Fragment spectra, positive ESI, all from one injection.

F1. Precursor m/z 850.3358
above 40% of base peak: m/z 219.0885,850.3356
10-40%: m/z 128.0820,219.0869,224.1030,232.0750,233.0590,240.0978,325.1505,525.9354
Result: Low-mass fragments fit 128.0820 C5H10N3O+. Observed at 2.6 min.

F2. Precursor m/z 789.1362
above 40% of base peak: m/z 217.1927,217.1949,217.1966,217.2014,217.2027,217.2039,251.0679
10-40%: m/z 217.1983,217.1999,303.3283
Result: Not annotated. Observed at 2.9 min.

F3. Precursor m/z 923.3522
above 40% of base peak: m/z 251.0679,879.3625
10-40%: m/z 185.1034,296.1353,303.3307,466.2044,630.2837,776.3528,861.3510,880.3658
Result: No annotation. Observed at 2.6 min.

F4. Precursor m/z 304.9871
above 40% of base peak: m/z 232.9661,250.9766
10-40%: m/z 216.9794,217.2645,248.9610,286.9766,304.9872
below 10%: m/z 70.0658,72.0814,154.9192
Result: Reads as inorganic or metal-containing ion. Observed at 3.1 min.

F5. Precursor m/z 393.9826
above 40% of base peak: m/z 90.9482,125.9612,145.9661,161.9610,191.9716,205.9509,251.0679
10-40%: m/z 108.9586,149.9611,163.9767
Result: Reads as inorganic or metal-containing ion. Observed at 1.8 min.

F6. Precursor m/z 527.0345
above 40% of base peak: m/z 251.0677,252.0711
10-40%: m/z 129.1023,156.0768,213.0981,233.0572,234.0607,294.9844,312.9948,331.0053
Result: Low-mass fragments fit 156.0768 C6H10N3O2+. Observed at 3.1 min.

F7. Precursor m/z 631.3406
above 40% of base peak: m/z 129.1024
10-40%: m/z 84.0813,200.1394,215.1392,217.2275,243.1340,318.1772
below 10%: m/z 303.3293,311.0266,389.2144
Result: Low-mass fragments fit 84.0813 C5H10N+. Possible markers: 84.0813 (lysine or pipecolate immonium). Observed at 1.8 min.

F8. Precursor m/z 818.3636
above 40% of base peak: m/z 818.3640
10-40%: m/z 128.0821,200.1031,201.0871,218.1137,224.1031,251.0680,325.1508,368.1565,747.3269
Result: Low-mass fragments fit 128.0821 C5H10N3O+. Observed at 2.2 min.

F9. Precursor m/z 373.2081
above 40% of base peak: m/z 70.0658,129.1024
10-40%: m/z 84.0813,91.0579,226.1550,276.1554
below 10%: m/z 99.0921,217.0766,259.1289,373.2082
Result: Tentatively Pro-Lys-Glu, NCCCCC(NC(=O)C1CCCN1)C(=O)NC(CCC(=O)O)C(=O)O or a related isomer (C16H28N4O6, [M+H]+). Observed at 3.4 min.
Possible structures for C16H28N4O6 [M+H]+ (probability): Pro-Lys-Glu, NCCCCC(NC(=O)C1CCCN1)C(=O)NC(CCC(=O)O)C(=O)O: 0.19 | not listed: 0.81
Fragment ions: m/z 70.0658 C4H8N+ | m/z 84.0813 C5H10N+ | m/z 99.0921 C5H11N2+ | m/z 226.1550 C11H20N3O2+ | m/z 259.1289 C11H19N2O5+ | m/z 276.1554 C11H22N3O5+ (C5H7NO lost) | m/z 373.2082 C16H29N4O6+ precursor

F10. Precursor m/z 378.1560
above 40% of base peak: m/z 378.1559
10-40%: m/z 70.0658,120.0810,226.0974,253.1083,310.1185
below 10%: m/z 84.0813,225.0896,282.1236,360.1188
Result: Low-mass fragments fit 120.0810 C8H10N+, 84.0813 C5H10N+, 70.0658 C4H8N+. Possible markers: 120.0810 (phenylalanine immonium), 84.0813 (lysine or pipecolate immonium), 70.0658 (proline immonium). Observed at 3.5 min.

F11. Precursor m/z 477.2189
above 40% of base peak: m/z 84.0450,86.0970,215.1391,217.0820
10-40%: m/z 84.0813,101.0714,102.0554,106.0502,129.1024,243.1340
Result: Tentative composition C19H33N4O10+. Observed at 2.1 min.
Fragment ions: m/z 84.0450 C4H6NO+ | m/z 84.0813 C5H10N+ | m/z 86.0970 C5H12N+ | m/z 101.0714 C4H9N2O+ | m/z 102.0554 C4H8NO2+ | m/z 106.0502 C3H8NO3+ | m/z 215.1391 C10H19N2O3+ | m/z 217.0820 C8H13N2O5+ | m/z 243.1340 C11H19N2O4+

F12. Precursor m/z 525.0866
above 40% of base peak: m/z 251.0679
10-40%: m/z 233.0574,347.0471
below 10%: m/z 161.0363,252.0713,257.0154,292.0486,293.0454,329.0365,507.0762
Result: Candidate ion formulas, none certain: C26H23O8P2+ (score 0.18, explains 96%). Observed at 2.6 min.

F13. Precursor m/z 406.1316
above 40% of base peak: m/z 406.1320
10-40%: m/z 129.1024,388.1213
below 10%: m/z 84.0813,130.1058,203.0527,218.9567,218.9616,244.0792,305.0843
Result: The ion is C14H25NNaO11+. Observed at 1.5 min.

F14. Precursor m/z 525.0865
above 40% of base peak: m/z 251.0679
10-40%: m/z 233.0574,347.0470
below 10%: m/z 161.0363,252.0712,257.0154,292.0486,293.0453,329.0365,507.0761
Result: Candidate ion formulas, none certain: C26H23O8P2+ (score 0.27, explains 93%). Observed at 2.0 min.

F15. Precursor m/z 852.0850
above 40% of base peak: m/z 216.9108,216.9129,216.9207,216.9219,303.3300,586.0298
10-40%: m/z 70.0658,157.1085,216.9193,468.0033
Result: Low-mass fragments fit 157.1085 C6H13N4O+, 70.0658 C4H8N+. Possible markers: 70.0658 (proline immonium). Observed at 1.8 min.

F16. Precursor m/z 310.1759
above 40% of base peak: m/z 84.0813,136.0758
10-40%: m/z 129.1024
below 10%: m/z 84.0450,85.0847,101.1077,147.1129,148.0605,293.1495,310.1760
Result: Tentatively H-Lys-Tyr-OH, NCCCCC(N)C(=O)NC(Cc1ccc(O)cc1)C(=O)O or a related isomer (C15H23N3O4, [M+H]+). Class: Carboxylic acids and derivatives. Observed at 1.9 min.
Possible structures for C15H23N3O4 [M+H]+ (probability): H-Lys-Tyr-OH, NCCCCC(N)C(=O)NC(Cc1ccc(O)cc1)C(=O)O: 0.39 | tyrosyllysine, NCCCCC(NC(=O)C(N)Cc1ccc(O)cc1)C(=O)O: 0.16 | not listed: 0.45
Fragment ions: m/z 84.0450 C4H6NO+ | m/z 84.0813 C5H10N+ | m/z 101.1077 C5H13N2+ | m/z 136.0758 C8H10NO+ | m/z 147.1129 C6H15N2O2+ | m/z 148.0605 C5H10NO4+ | m/z 293.1495 C15H21N2O4+ (NH3 lost) | m/z 310.1760 C15H24N3O4+ precursor

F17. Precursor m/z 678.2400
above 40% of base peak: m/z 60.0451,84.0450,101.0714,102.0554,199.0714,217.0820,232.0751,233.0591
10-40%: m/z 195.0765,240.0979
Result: Low-mass fragments fit 102.0554 C4H8NO2+, 101.0714 C4H9N2O+, 84.0450 C4H6NO+. Possible markers: 84.0450 (glutamate or glutamine fragment). Candidate ion formulas, none certain: C33H36N5O11+ (score 0.09, explains 87%). Observed at 3.3 min.

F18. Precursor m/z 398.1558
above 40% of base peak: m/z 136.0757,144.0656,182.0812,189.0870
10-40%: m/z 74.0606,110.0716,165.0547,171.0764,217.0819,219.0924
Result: C17H24N3O8+; most likely C17H23N3O8 as [M+H]+. No structure assigned. Observed at 3.1 min.
Possible structures for C17H23N3O8 [M+H]+ (probability): Thr-Asp-Tyr, CC(O)C(N)C(=O)NC(CC(=O)O)C(=O)NC(Cc1ccc(O)cc1)C(=O)O: 0.14 | Ser-Glu-Tyr, NC(CO)C(=O)NC(CCC(=O)O)C(=O)NC(Cc1ccc(O)cc1)C(=O)O: 0.10 | Glu-Ser-Tyr, NC(CCC(=O)O)C(=O)NC(CO)C(=O)NC(Cc1ccc(O)cc1)C(=O)O: 0.08 | not listed: 0.68
Fragment ions: m/z 74.0606 C3H8NO+ | m/z 110.0716 C5H8N3+ | m/z 136.0757 C8H10NO+ | m/z 144.0656 C6H10NO3+ | m/z 165.0547 C9H9O3+ | m/z 171.0764 C7H11N2O3+ | m/z 182.0812 C9H12NO3+ | m/z 189.0870 C7H13N2O4+ | m/z 217.0819 C8H13N2O5+ | m/z 219.0924 C15H11N2+

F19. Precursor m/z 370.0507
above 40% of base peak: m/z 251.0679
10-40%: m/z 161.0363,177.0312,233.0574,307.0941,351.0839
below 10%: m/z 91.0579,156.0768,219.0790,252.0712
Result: The ion is C11H18KNNaO9+. Another ion of the same compound would help confirm this. Observed at 1.5 min.

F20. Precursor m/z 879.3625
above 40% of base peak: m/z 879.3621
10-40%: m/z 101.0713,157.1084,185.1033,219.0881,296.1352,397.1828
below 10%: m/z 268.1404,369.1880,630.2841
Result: Low-mass fragments fit 157.1084 C6H13N4O+, 101.0713 C4H9N2O+. Observed at 2.6 min.

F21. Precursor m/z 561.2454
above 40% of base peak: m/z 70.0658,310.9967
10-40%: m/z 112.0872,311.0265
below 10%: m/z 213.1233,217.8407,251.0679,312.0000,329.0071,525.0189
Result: Low-mass fragments fit 112.0872 C5H10N3+, 70.0658 C4H8N+. Possible markers: 70.0658 (proline immonium). Observed at 3.7 min.

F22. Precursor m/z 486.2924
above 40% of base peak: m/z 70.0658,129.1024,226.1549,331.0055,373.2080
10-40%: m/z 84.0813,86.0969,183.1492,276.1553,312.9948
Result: Tentative composition C22H40N5O7+. Observed at 3.5 min.
Fragment ions: m/z 70.0658 C4H8N+ | m/z 84.0813 C5H10N+ | m/z 86.0969 C5H12N+ | m/z 183.1492 C10H19N2O+ | m/z 226.1549 C11H20N3O2+ | m/z 276.1553 C11H22N3O5+

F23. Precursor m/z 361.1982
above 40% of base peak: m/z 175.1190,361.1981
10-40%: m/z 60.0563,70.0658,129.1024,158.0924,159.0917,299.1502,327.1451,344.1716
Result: Tentatively tryptophylarginine, NC(N)=NCCCC(NC(=O)C(N)Cc1c[nH]c2ccccc12)C(=O)O or a related isomer (C17H24N6O3, [M+H]+). Class: Carboxylic acids and derivatives. Observed at 3.0 min.
Possible structures for C17H24N6O3 [M+H]+ (probability): N=C(N)NCCCC(N)C(=O)NC(Cc1c[nH]c2ccccc12)C(=O)O: 0.23 | tryptophylarginine, NC(N)=NCCCC(NC(=O)C(N)Cc1c[nH]c2ccccc12)C(=O)O: 0.16 | NC(N)=NCCCC(N)C(=O)OC(=O)C(N)Cc1c[nH]c2ccccc12: 0.09 | not listed: 0.52
Fragment ions: m/z 70.0658 C4H8N+ | m/z 158.0924 C6H12N3O2+ | m/z 159.0917 C10H11N2+ | m/z 175.1190 C6H15N4O2+ | m/z 299.1502 C16H19N4O2+ (CH6N2O lost) | m/z 361.1981 C17H25N6O3+ precursor

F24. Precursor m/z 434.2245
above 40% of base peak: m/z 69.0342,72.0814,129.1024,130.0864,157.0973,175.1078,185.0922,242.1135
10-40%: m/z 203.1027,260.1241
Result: Low-mass fragments fit 157.0973 C7H13N2O2+, 130.0864 C6H12NO2+, 72.0814 C4H10N+, 69.0342 C4H5O+. Candidate ion formulas, none certain: C17H32N5O8+ (score 0.15, explains 86%). Observed at 2.4 min.

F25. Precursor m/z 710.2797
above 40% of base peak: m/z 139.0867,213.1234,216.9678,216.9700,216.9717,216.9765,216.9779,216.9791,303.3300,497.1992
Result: Low-mass fragments fit 139.0867 C7H11N2O+. Observed at 3.8 min.

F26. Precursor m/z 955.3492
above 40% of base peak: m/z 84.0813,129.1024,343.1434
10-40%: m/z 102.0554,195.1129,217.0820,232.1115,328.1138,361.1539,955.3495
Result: Low-mass fragments fit 102.0554 C4H8NO2+, 84.0813 C5H10N+. Possible markers: 84.0813 (lysine or pipecolate immonium). Observed at 2.2 min.

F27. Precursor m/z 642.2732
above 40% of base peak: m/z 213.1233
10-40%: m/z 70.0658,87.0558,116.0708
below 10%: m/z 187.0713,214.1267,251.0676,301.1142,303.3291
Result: Low-mass fragments fit 116.0708 C5H10NO2+, 87.0558 C3H7N2O+, 70.0658 C4H8N+. Possible markers: 70.0658 (proline immonium). Observed at 3.0 min.

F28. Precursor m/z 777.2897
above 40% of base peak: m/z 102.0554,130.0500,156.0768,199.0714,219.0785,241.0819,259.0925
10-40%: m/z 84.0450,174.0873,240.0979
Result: Low-mass fragments fit 174.0873 C6H12N3O3+, 156.0768 C6H10N3O2+, 130.0500 C5H8NO3+, 102.0554 C4H8NO2+, 84.0450 C4H6NO+. Possible markers: 84.0450 (glutamate or glutamine fragment). Observed at 2.8 min.

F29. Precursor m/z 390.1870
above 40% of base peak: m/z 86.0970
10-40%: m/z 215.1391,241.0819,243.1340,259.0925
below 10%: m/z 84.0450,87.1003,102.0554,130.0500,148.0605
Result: Tentatively Leu-Glu-Glu, CC(C)CC(N)C(=O)NC(CCC(=O)O)C(=O)NC(CCC(=O)O)C(=O)O or a related isomer (C16H27N3O8, [M+H]+). Class: Polypeptides. Observed at 2.8 min.
Possible structures for C16H27N3O8 [M+H]+ (probability): Leu-Glu-Glu, CC(C)CC(N)C(=O)NC(CCC(=O)O)C(=O)NC(CCC(=O)O)C(=O)O: 0.40 | Ile-Glu-Glu, CCC(C)C(N)C(=O)NC(CCC(=O)O)C(=O)NC(CCC(=O)O)C(=O)O: 0.06 | not listed: 0.54
Fragment ions: m/z 84.0450 C4H6NO+ | m/z 86.0970 C5H12N+ | m/z 102.0554 C4H8NO2+ | m/z 130.0500 C5H8NO3+ | m/z 148.0605 C5H10NO4+ | m/z 215.1391 C10H19N2O3+ | m/z 241.0819 C10H13N2O5+ | m/z 243.1340 C11H19N2O4+ | m/z 259.0925 C10H15N2O6+

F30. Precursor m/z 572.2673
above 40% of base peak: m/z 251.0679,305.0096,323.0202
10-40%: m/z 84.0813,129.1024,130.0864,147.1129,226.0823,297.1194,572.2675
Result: Low-mass fragments fit 147.1129 C6H15N2O2+, 130.0864 C6H12NO2+, 84.0813 C5H10N+. Possible markers: 84.0813 (lysine or pipecolate immonium). Observed at 1.6 min.

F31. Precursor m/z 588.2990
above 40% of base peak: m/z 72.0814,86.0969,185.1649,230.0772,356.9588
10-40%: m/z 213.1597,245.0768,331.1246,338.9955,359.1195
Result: Low-mass fragments fit 86.0969 C5H12N+, 72.0814 C4H10N+. Possible markers: 86.0969 (leucine or isoleucine immonium). Observed at 3.5 min.

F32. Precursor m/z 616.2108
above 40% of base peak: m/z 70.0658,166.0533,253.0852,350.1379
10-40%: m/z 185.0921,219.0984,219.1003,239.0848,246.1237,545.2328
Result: Low-mass fragments fit 70.0658 C4H8N+. Possible markers: 70.0658 (proline immonium). Observed at 3.8 min.

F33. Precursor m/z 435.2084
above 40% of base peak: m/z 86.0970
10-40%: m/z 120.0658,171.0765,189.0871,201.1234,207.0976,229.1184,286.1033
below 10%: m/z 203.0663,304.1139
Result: C17H31N4O9+; most likely C17H30N4O9 as [M+H]+. No structure assigned. Class: Polypeptides. Observed at 2.0 min.
Possible structures for C17H30N4O9 [M+H]+ (probability): Asp-Leu-Thr-Ser, CC(C)CC(NC(=O)C(N)CC(=O)O)C(=O)NC(C(=O)NC(CO)C(=O)O)C(C)O: 0.12 | CCC(C)C(N)C(=O)NC(CC(=O)O)C(=O)NC(CO)C(=O)NC(C(=O)O)C(C)O (in silico): 0.03 | CC(C)CC(N)C(=O)NC(CC(=O)O)C(=O)NC(CO)C(=O)NC(C(=O)O)C(C)O (in silico): 0.03 | not listed: 0.82
Fragment ions: m/z 86.0970 C5H12N+ | m/z 120.0658 C4H10NO3+ | m/z 171.0765 C7H11N2O3+ | m/z 189.0871 C7H13N2O4+ | m/z 201.1234 C9H17N2O3+ | m/z 203.0663 C7H11N2O5+ | m/z 207.0976 C7H15N2O5+ | m/z 229.1184 C10H17N2O4+ | m/z 286.1033 C11H16N3O6+ | m/z 304.1139 C11H18N3O7+

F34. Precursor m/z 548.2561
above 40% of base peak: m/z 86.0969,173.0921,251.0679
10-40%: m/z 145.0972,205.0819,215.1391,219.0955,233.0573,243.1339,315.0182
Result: Tentative composition C22H38N5O11+. Observed at 3.1 min.
Fragment ions: m/z 86.0969 C5H12N+ | m/z 145.0972 C6H13N2O2+ | m/z 173.0921 C7H13N2O3+ | m/z 205.0819 C7H13N2O5+ | m/z 215.1391 C10H19N2O3+ | m/z 233.0573 C11H9N2O4+ | m/z 243.1339 C11H19N2O4+ | m/z 251.0679 C11H11N2O5+

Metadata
Source: Vipera
Mass spectrometer: Q Exactive HF
Study design: Top-down proteomics of venoms from twelve Turkish viper species. Each venom was analysed native and after reduction with TCEP to characterise venom proteoforms including disulfide-bonded ones.
Preparation in this study: Venom samples analysed native or reduced with TCEP; top-down LC-MS/MS on Q Exactive HF.
Treatment: reduced with TCEP
Material: venom
Data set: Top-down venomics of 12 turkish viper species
